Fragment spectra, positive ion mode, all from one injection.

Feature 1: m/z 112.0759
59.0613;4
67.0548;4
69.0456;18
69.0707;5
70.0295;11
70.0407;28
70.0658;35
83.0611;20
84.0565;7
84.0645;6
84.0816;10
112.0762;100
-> C6H10NO+; most likely C6H9NO as [M+H]+. No structure assigned. (p = 0.77). Observed at 5.8 min.
Fragment ions: 67.0548: C5H7+ (loss of CH3NO); 69.0707: C5H9+ (loss of HNCO); 70.0295: C3H4NO+ (loss of C3H6); 70.0658: C4H8N+ (loss of C2H2O); 84.0816: C5H10N+ (loss of CO); 112.0762: C6H10NO+ (precursor)

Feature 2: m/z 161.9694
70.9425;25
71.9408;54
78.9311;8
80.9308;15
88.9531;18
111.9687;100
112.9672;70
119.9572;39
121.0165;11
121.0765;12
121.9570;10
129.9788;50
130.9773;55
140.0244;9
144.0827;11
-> Reads as inorganic or metal-containing ion. (p = 0.80). Observed at 6.0 min.

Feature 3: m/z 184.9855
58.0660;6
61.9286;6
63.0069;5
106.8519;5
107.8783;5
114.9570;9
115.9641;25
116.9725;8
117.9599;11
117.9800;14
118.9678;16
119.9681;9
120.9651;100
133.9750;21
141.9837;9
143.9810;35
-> Reads as inorganic or metal-containing ion. (p = 0.80). Observed at 6.0 min.

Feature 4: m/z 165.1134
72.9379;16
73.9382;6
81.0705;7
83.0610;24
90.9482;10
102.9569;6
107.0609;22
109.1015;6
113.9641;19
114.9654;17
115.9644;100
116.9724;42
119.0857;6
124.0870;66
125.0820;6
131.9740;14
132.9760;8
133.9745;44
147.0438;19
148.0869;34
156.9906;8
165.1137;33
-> Ion formula probably C8H13N4+. Much of the strong signal is not assigned to this ion. Observed at 10.5 min.

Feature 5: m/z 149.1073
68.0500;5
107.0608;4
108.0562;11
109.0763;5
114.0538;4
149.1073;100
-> C9H13N2+; most likely C9H12N2 as [M+H]+. No structure assigned. Observed at 13.7 min.

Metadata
Study organism: Rattus norvegicus
Instrument: Q Exactive
Study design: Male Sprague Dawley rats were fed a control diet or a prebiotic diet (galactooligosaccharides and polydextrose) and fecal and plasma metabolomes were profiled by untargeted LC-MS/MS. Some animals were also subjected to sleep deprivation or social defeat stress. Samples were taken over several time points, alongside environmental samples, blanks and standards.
Method: wash method
Data set: ONR Primary - Stool and Plasma
